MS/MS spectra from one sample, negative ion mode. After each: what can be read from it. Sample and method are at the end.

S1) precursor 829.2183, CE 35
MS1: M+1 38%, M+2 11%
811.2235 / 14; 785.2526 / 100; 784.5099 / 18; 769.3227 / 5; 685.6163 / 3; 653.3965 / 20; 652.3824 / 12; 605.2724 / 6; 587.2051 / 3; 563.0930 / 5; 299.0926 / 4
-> Best ion formula, uncertain: C39H41O20-. Some main peaks are unassigned, so the spectrum may be mixed. RT 56.4 min.

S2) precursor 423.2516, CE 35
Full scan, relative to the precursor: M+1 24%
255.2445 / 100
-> Best ion formula, uncertain: C20H40O7P-. This scan alone may not settle the call. RT 72.0 min.

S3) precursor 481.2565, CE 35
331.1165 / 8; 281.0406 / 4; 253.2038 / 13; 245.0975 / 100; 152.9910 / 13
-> Best ion formula, uncertain: C22H42O9P-. The spectrum may be mixed. RT 68.4 min.
Fragment ions: m/z 331.1165 C11H24O9P- | m/z 245.0975 C18H13O-

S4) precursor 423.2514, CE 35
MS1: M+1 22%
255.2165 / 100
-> Best ion formula, uncertain: C20H40O7P-. This scan alone may not settle the call. RT 70.6 min.

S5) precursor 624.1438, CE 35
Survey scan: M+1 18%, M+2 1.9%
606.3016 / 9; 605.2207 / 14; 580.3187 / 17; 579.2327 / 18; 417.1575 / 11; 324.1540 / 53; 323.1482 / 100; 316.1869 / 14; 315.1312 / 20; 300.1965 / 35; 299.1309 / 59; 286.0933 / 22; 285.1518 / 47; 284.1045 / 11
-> Best ion formula, uncertain: C31H27O14-. The selected precursor is its M+1 isotope peak. RT 55.2 min.

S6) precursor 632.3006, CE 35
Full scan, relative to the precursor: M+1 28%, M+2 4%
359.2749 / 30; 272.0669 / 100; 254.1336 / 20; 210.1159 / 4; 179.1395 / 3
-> Ranked ion formulas (unconfirmed): C32H46N3O8S- 0.25. RT 67.7 min.

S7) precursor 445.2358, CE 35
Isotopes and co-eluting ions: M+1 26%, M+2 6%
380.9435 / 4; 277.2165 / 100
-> Ranked ion formulas (unconfirmed): C22H38O7P- 0.76. Top candidate: [M-H]- of C22H39O7P. RT 71.3 min.

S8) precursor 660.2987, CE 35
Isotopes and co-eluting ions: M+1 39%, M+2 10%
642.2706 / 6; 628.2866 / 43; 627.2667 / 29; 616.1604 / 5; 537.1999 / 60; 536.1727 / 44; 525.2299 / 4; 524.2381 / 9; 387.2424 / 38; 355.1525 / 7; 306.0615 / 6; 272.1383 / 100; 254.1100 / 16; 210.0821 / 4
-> Ranked ion formulas (unconfirmed): C30H50N3O9S2- 0.11. RT 60.7 min.

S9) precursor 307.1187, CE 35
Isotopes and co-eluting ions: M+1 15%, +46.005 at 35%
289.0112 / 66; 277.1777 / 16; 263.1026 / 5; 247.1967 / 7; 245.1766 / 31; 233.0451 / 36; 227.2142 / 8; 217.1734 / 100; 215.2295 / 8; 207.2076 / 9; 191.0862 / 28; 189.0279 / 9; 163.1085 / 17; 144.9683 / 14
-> Best ion formula, uncertain: C16H19O6-. Some main peaks are unassigned, so the spectrum may be mixed. RT 62.4 min.

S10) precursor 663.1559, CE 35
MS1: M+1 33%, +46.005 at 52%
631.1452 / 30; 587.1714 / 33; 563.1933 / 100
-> Ranked ion formulas (unconfirmed): C38H26F3N2O4S- 0.27; C41H25F2N2O3S- 0.23. RT 52.8 min.

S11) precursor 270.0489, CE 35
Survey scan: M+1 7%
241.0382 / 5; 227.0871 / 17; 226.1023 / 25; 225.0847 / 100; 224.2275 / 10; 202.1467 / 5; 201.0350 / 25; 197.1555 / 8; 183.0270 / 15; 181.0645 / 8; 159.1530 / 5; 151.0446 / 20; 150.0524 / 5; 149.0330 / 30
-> Best ion formula, uncertain: C15H9O5-. The selected precursor is its M+1 isotope peak. RT 63.5 min.

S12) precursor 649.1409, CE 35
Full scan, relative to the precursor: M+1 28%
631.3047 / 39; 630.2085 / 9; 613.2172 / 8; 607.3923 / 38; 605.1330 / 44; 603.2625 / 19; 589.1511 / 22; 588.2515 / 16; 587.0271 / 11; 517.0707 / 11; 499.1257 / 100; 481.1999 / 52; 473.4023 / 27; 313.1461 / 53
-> Best ion formula, uncertain: C29H29O17-. Some main peaks are unassigned, so the spectrum may be mixed. RT 54.5 min.

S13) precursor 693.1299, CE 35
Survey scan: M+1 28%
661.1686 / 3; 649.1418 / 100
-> Ranked ion formulas (unconfirmed): C30H29O19- 0.82. Top candidate: [M-H]- of C30H30O19. Precursor loses CO2 to 649.1418. RT 45.4 min.

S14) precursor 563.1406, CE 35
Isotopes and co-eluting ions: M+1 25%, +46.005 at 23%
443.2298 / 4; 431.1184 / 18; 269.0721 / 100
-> Composition C26H27O14-; not identified further. This scan alone may not settle the call. Some main peaks are unassigned, so the spectrum may be mixed. RT 48.0 min.

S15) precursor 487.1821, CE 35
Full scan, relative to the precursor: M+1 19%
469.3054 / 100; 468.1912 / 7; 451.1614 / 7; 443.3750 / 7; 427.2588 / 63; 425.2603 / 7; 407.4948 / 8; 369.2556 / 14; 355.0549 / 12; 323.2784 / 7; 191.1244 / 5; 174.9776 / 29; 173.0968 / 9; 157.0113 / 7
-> Best ion formula, uncertain: C22H31O12-. Some main peaks are unassigned, so the spectrum may be mixed. RT 45.2 min.

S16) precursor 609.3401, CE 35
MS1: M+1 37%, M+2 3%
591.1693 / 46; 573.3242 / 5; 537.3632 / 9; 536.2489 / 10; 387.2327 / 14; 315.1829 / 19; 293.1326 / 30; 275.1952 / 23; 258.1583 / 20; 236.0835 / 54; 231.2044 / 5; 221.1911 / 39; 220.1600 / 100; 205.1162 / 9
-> Best ion formula, uncertain: C34H50NaO8-. Another ion of the same compound would help confirm this. Some main peaks are unassigned, so the spectrum may be mixed. RT 74.3 min.

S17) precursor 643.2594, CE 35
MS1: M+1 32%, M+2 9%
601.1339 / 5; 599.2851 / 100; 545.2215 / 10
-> Ranked ion formulas (unconfirmed): C35H39N4O6S- 0.11. RT 63.3 min.

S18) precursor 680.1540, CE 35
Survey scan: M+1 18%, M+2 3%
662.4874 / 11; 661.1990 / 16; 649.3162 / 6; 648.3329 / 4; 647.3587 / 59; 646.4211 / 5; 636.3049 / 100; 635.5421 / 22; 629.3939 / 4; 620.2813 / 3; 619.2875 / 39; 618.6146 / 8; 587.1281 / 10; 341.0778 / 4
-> Best ion formula, uncertain: C30H31O18-. The selected precursor is its M+1 isotope peak. RT 49.8 min.

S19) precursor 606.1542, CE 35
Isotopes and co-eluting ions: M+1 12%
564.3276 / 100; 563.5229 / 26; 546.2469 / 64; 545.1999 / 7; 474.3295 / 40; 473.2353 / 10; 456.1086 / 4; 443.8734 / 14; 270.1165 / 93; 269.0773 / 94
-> Best ion formula, uncertain: C28H29O15-. The selected precursor is its M+1 isotope peak. RT 62.6 min.

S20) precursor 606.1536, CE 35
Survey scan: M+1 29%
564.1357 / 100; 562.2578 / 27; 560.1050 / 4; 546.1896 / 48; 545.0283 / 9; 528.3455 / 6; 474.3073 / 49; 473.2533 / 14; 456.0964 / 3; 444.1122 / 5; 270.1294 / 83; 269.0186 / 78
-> Best ion formula, uncertain: C28H29O15-. The selected precursor is its M+1 isotope peak. RT 65.1 min.

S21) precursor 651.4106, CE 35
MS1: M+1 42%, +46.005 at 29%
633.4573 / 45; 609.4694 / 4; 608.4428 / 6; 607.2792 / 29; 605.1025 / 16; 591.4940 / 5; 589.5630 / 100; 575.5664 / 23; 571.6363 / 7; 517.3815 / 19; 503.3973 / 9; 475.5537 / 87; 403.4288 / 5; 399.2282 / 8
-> Best ion formula, uncertain: C36H59O10-. Some main peaks are unassigned, so the spectrum may be mixed. RT 69.5 min.

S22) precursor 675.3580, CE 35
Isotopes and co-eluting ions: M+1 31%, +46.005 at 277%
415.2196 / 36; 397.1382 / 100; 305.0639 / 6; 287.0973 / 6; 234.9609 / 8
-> Ranked ion formulas (unconfirmed): C27H56N4O13P- 0.26. RT 73.5 min.

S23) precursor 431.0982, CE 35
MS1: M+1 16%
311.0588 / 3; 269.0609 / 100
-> Best ion formula, uncertain: C21H19O10-. RT 45.3 min.

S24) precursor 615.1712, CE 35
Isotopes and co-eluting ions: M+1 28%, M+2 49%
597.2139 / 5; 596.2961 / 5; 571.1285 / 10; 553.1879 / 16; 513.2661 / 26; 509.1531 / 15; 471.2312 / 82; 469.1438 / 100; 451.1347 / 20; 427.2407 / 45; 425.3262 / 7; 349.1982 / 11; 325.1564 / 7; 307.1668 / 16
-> Ranked ion formulas (unconfirmed): C34H32ClN2O5S- 0.08. RT 64.7 min.

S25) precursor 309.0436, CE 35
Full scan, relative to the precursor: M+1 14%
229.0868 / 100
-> Ion C14H13O6S-, likely [M-H]- of C14H14O6S; structure open. RT 69.8 min.
Fragment ions: m/z 229.0868 C14H13O3-

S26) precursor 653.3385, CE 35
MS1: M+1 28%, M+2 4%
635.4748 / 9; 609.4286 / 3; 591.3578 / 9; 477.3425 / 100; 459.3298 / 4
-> Ranked ion formulas (unconfirmed): C31H57O10S2- 0.10. RT 53.4 min.

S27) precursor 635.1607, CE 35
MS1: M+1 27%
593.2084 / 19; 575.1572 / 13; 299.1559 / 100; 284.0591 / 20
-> Best ion formula, uncertain: C29H31O16-. This scan alone may not settle the call. Some main peaks are unassigned, so the spectrum may be mixed. RT 64.8 min.

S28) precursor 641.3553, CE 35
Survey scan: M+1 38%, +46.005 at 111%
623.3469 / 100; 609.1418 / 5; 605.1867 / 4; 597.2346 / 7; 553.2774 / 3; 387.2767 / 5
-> Ranked ion formulas (unconfirmed): C34H49N4O8- 0.15. Precursor loses H2O to 623.3469. RT 69.9 min.

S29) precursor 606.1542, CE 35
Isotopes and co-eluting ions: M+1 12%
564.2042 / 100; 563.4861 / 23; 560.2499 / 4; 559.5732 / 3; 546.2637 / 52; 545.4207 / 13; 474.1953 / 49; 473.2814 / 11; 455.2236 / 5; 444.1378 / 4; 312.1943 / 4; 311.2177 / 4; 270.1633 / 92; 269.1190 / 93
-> Best ion formula, uncertain: C28H29O15-. The selected precursor is its M+1 isotope peak. RT 66.5 min.

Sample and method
Listed for the study as a whole: Petroselinum crispum, blank sample
MS platform: LTQ-FT (Thermo Fisher Scientific)
This injection: organism: Petroselinum crispum; cultivar: Paramount; treatment: greenhouse grown; tissue: shoot
Title: LC-MS analysis of parsley
